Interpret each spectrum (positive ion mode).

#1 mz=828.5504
strong (>30%): 146.982 [C2H5NaO4P+] 645.485 [C34H71NaO7P+] 86.097 [C5H12N+]
medium (5-30%): 646.487 476.313 [C22H48NNaO6P+] 184.073 71.074 462.334 95.086 [C7H11+] 93.070 [C7H9+] 295.989 121.102 [C9H13+] 81.070 [C6H9+] 104.107 [C5H14NO+]
weak (<5%): 478.330 67.055 [C5H7+] 83.086 [C6H11+] 59.050 [C3H7O+]
ID: Probably PC 38:6, C46H80NO8P, as [M+Na]+. Confidence 0.76. Observed at 3892 s.

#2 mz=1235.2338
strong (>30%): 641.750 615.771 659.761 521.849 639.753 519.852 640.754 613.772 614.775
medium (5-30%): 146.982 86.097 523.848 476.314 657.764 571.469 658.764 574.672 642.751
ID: Fragments with one fitting formula: 86.097 C5H12N+. Formula: undetermined. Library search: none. Observed at 3856 s.

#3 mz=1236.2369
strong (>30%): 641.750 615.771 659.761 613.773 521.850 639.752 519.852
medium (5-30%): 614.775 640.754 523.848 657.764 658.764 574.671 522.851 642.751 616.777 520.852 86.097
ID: Fragments with one fitting formula: 86.097 C5H12N+. Formula: undetermined. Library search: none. Observed at 3888 s.

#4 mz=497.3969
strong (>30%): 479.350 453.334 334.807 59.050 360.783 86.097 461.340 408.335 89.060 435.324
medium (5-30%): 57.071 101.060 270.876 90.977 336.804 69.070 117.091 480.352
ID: Fragments with one fitting formula: 117.091 C6H13O2+, 101.060 C5H9O2+, 89.060 C4H9O2+, 86.097 C5H12N+, 69.070 C5H9+. Commonly read as 89.060 (polyethylene glycol unit), 86.097 (leucine or isoleucine immonium), though other structures fit. Formula: undetermined. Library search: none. Observed at 3890 s.

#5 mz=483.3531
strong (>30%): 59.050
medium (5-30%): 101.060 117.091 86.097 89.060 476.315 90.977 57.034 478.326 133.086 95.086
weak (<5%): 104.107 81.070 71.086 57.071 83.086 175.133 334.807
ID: Fragments with one fitting formula: 133.086 C6H13O3+, 117.091 C6H13O2+, 101.060 C5H9O2+, 95.086 C7H11+, 89.060 C4H9O2+, 86.097 C5H12N+. Formula: undetermined. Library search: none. Observed at 3871 s.

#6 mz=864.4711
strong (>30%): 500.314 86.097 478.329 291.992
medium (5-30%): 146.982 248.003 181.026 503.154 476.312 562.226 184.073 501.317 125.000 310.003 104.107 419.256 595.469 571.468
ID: Fragments with one fitting formula: 104.107 C5H14NO+, 86.097 C5H12N+. Formula: undetermined. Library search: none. Observed at 3859 s.

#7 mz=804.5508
strong (>30%): 146.982 [C2H5NaO4P+] 621.485 86.097 [C5H12N+]
medium (5-30%): 599.503 [C37H68NaO4+] 622.489 311.258 [C17H36NaO3+] 491.252
weak (<5%): 81.070 [C6H9+] 93.070 95.086 71.074 184.073 121.102 67.055 476.312 83.086 600.508 237.221
ID: A weak lead: PC 36:4, C44H80NO8P, [M+Na]+. Confidence 0.59. Observed at 3870 s.

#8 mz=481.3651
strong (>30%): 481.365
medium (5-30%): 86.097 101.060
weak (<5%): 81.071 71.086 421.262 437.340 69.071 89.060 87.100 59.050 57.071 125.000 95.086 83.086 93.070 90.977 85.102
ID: Fragments with one fitting formula: 101.060 C5H9O2+, 95.086 C7H11+, 93.070 C7H9+, 89.060 C4H9O2+, 86.097 C5H12N+, 85.102 C6H13+, 83.086 C6H11+, 81.071 C6H9+, 71.086 C5H11+. Commonly read as 89.060 (polyethylene glycol unit), though other structures fit. Formula: undetermined. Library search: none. Observed at 3883 s.

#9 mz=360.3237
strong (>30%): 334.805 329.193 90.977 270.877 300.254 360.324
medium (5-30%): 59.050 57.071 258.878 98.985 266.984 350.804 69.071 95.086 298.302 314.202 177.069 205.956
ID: Best ion formula, uncertain: C22H43NNaO+. Another ion of the same compound would help confirm this. Observed at 3889 s.

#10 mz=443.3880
strong (>30%): 443.389 [C30H51O2+ precursor]
medium (5-30%): 235.169 [C15H23O2+] 59.050 [C3H7O+] 90.977
weak (<5%): 117.091 [C6H13O2+] 81.071 [C6H9+] 95.086 [C7H11+] 86.097 236.173 343.173 189.164 [C14H21+] 69.071 [C5H9+] 109.102 [C8H13+] 121.102 [C9H13+] 243.175 [C17H23O+] 161.133 [C12H17+] 261.185 [C17H25O2+] 425.379 [C30H49O+]
ID: Likely formula C30H50O2 ([M+H]+, ion C30H51O2+). Confidence 0.81. Observed at 3887 s.

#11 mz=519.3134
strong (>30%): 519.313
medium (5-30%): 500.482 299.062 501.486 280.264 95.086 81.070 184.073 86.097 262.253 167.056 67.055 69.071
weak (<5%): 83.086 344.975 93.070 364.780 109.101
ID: Fragments with one fitting formula: 109.101 C8H13+, 95.086 C7H11+, 93.070 C7H9+, 86.097 C5H12N+, 83.086 C6H11+, 81.070 C6H9+. Formula: undetermined. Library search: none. Observed at 3910 s.

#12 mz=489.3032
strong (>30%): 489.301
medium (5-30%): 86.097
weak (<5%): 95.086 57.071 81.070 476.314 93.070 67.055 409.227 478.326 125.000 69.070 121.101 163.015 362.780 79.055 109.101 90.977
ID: Fragments with one fitting formula: 95.086 C7H11+, 93.070 C7H9+, 86.097 C5H12N+, 81.070 C6H9+, 79.055 C6H7+, 69.070 C5H9+, 67.055 C5H7+. Formula: undetermined. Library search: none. Observed at 3881 s.

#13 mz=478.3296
strong (>30%): 478.329 [C24H49NO6P+ precursor] 86.097 [C5H12N+]
medium (5-30%): 419.255 163.015 [C5H8O4P+] 125.000 [C2H6O4P+] 181.026 [C5H10O5P+]
weak (<5%): 184.073 [C5H15NO4P+] 420.259 57.071 [C4H9+] 87.100 71.074 95.086 71.086 239.237 83.086 85.102 81.071 283.263
ID: A weak lead: LPC 16:0, C24H50NO7P, [M+H-H2O]+. Confidence 0.57. Observed at 3889 s.

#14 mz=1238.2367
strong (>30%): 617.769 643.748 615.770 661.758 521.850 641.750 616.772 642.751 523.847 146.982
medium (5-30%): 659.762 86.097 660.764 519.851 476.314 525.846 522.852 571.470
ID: Fragments with one fitting formula: 86.097 C5H12N+. Formula: undetermined. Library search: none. Observed at 3865 s.

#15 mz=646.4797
strong (>30%): 285.242 [C17H33O3+]
medium (5-30%): 362.246 [C18H37NO4P+] 95.086 [C7H11+] 57.071 [C4H9+] 81.070 [C6H9+] 71.086 [C5H11+] 109.102 [C8H13+] 85.102 [C6H13+] 264.269 [C18H34N+] 69.071 [C5H9+] 229.215 211.206 [C14H27O+] 83.086 [C6H11+] 97.102 [C7H13+] 286.245 67.055 [C5H7+]
weak (<5%): 59.050 [C3H7O+] 123.117 [C9H15+]
ID: A weak lead: PE O-30:2, C35H68NO7P, [M+H]+. Confidence 0.74. Observed at 3851 s.

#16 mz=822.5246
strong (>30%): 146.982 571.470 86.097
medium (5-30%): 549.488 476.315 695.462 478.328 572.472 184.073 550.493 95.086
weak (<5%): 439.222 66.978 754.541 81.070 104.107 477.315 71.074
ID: Fragments with one fitting formula: 95.086 C7H11+, 86.097 C5H12N+. Formula: undetermined. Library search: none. Observed at 3862 s.

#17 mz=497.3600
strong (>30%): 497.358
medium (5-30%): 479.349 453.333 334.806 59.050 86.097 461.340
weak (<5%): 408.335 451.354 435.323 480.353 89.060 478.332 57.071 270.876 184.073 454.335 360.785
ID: Precursor loses 2 H2O to 461.340. Fragments with one fitting formula: 89.060 C4H9O2+, 86.097 C5H12N+. Commonly read as 89.060 (polyethylene glycol unit), though other structures fit. Formula: undetermined. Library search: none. Observed at 3887 s.

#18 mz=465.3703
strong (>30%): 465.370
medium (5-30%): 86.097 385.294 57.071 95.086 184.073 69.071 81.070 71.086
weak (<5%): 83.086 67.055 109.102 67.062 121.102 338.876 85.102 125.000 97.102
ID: Fragments with one fitting formula: 121.102 C9H13+, 109.102 C8H13+, 97.102 C7H13+, 95.086 C7H11+, 86.097 C5H12N+, 85.102 C6H13+, 83.086 C6H11+, 81.070 C6H9+, 71.086 C5H11+, 69.071 C5H9+, 67.055 C5H7+. Formula: undetermined. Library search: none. Observed at 3889 s.

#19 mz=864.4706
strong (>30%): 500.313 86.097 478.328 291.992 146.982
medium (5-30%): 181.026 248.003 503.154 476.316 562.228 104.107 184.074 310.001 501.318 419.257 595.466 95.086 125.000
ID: Fragments with one fitting formula: 104.107 C5H14NO+, 95.086 C7H11+, 86.097 C5H12N+. Formula: undetermined. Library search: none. Observed at 3896 s.

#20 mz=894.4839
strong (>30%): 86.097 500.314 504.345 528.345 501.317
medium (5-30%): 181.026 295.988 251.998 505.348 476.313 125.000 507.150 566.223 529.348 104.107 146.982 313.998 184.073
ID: Fragments with one fitting formula: 104.107 C5H14NO+, 86.097 C5H12N+. Formula: undetermined. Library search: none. Observed at 3914 s.

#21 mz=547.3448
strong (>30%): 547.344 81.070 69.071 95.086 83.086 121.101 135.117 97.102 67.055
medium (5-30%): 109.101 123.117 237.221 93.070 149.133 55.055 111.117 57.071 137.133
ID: Fragments with one fitting formula: 149.133 C11H17+, 137.133 C10H17+, 135.117 C10H15+, 123.117 C9H15+, 121.101 C9H13+, 111.117 C8H15+, 109.101 C8H13+, 97.102 C7H13+, 95.086 C7H11+, 93.070 C7H9+, 83.086 C6H11+, 81.070 C6H9+. Formula: undetermined. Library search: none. Observed at 3894 s.

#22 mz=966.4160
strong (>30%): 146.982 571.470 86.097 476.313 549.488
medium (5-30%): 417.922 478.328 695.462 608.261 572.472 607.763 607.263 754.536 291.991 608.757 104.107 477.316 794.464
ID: Fragments with one fitting formula: 104.107 C5H14NO+, 86.097 C5H12N+. Formula: undetermined. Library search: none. Observed at 3877 s.

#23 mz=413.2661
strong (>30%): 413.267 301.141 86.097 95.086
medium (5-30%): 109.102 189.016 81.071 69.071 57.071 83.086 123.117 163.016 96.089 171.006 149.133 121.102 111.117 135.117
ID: Fragments with one fitting formula: 149.133 C11H17+, 135.117 C10H15+, 123.117 C9H15+, 121.102 C9H13+, 111.117 C8H15+, 109.102 C8H13+, 95.086 C7H11+, 86.097 C5H12N+, 83.086 C6H11+, 81.071 C6H9+. Formula: undetermined. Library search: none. Observed at 3876 s.

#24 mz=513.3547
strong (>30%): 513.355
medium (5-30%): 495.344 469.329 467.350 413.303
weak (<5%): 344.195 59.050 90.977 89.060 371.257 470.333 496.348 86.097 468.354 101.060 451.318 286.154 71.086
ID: Precursor loses CH2O2 to 467.350. Fragments with one fitting formula: 101.060 C5H9O2+, 89.060 C4H9O2+, 86.097 C5H12N+, 71.086 C5H11+. Commonly read as 89.060 (polyethylene glycol unit), though other structures fit. Candidate ion formulas, none certain: C27H49N2O7+ 0.48. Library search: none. Observed at 3887 s.

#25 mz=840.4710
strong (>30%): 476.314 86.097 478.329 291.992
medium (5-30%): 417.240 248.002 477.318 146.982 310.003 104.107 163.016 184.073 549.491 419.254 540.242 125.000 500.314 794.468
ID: Fragments with one fitting formula: 104.107 C5H14NO+, 86.097 C5H12N+. Formula: undetermined. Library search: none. Observed at 3885 s.

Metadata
Organism: Bathymodiolus gladius
Mass spectrometer: Q Exactive
Preparation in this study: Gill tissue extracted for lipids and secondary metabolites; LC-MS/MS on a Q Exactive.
Material: gill tissue
Study: Bathymodiolus comp
Accession: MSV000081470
